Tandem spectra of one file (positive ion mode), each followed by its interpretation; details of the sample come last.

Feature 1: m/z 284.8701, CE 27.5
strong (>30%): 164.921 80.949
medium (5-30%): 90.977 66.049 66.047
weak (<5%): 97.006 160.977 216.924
Likely inorganic or metal-containing ion. Estimated probability 0.80. The spectrum may be mixed. RT = 2.0 min

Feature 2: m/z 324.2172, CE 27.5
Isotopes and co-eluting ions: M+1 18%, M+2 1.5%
strong (>30%): 149.024 [C8H5O3+]
medium (5-30%): 209.081 [C11H13O4+] 57.071 [C4H9+] 191.071 97.007 101.060 [C5H9O2+] 80.948 101.097 [C6H13O+]
weak (<5%): 227.989 282.174 241.839 90.006 119.080 254.260
Likely formula C18H26O4 ([M+NH4]+, ion C18H30NO4+). Class: Benzene and substituted derivatives. Estimated probability 0.72. RT = 2.0 min.
Ranked candidates for C18H26O4 [M+NH4]+: 2-O-heptyl 1-O-propyl benzene-1,2-dicarboxylate, CCCCCCCOC(=O)c1ccccc1C(=O)OCCC 0.16 | CCCOC(=O)c1ccccc1C(=O)OC(C(C)C)C(C)C 0.06 | 4-O-heptyl 1-O-propyl benzene-1,4-dicarboxylate, CCCCCCCOC(=O)c1ccc(C(=O)OCCC)cc1 0.05 | 3-O-heptyl 1-O-propyl benzene-1,3-dicarboxylate, CCCCCCCOC(=O)c1cccc(C(=O)OCCC)c1 0.03 | other 0.70

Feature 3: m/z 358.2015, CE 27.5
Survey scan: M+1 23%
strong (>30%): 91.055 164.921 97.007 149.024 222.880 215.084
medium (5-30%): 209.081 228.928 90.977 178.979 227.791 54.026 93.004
Ion formula C21H28NO4+; adduct and structure open. A better scan would help confirm this. Much of the strong signal is not assigned to this ion. RT = 2.0 min

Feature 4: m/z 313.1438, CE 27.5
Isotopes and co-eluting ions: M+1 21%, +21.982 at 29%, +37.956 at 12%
strong (>30%): 91.055 [C7H7+]
medium (5-30%): 149.024 [C8H5O3+] 209.081 [C11H13O4+]
weak (<5%): 159.021 215.083 57.071 59.050 97.009 98.985 90.977 191.071 170.154
[M+H]+ of C19H20O4; probably Benzyl butyl phthalate, CCCCOC(=O)c1ccccc1C(=O)OCc1ccccc1 or a near isomer. Class: Benzene and substituted derivatives. Estimated probability 0.83. RT = 2.0 min.
Ranked candidates for C19H20O4 [M+H]+: Benzyl butyl phthalate, CCCCOC(=O)c1ccccc1C(=O)OCc1ccccc1 0.83 | other 0.17

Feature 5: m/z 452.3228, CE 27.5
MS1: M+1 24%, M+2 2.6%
strong (>30%): 163.133 [C8H19O3+ (piece *OCCOCCOCCCC)] 89.060 [C4H9O2+] 145.123 [C8H17O2+ (piece *CCOCCOCCCC)] 155.071 [C8H11O3+] 65.917 317.197 217.107 [C10H17O5+] 133.086 [C6H13O3+]
medium (5-30%): 239.150 [C10H23O6+] 157.086 [C8H13O3+] 97.007 107.071 [C4H11O3+] 57.071 [C4H9+ (piece *CCCC)] 173.081 [C8H13O4+]
Likely Bis[2-(2-butoxyethoxy)ethyl] hexandioate, CCCCOCCOCCOC(=O)CCCCC(=O)OCCOCCOCCCC (C22H42O8, [M+NH4]+). Estimated probability 0.70. RT = 2.0 min.
Ranked candidates for C22H42O8 [M+NH4]+: Bis[2-(2-butoxyethoxy)ethyl] hexandioate, CCCCOCCOCCOC(=O)CCCCC(=O)OCCOCCOCCCC 0.70 | other 0.30

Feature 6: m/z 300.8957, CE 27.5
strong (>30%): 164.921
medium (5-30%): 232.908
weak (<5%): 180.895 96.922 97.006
Likely inorganic or metal-containing ion. Estimated probability 0.80. The spectrum may be mixed. RT = 2.1 min

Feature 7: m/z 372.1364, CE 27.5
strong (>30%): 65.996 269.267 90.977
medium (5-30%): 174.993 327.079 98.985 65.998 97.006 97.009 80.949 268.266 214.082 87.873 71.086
Low-mass fragments fit 71.086 C5H11+. The spectrum may be mixed. RT = 2.1 min

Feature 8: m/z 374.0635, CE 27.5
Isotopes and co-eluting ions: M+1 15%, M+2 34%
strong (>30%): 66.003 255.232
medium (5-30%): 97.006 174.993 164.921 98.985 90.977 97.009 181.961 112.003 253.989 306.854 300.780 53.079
Likely inorganic or metal-containing ion. A better scan would help confirm this. Estimated probability 0.78. RT = 2.1 min

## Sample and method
Organism: Homo sapiens
Mass spectrometer: Thermo Q Exactive Orbitrap
Study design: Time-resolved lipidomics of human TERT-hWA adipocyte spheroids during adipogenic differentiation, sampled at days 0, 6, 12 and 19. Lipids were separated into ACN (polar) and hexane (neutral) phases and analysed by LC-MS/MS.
Strain: TERT-hWA
Treatment: adipogenic differentiation cocktail
Extract: ACN phase
Material: Adipocyte spheroids
Time: day 6
Method: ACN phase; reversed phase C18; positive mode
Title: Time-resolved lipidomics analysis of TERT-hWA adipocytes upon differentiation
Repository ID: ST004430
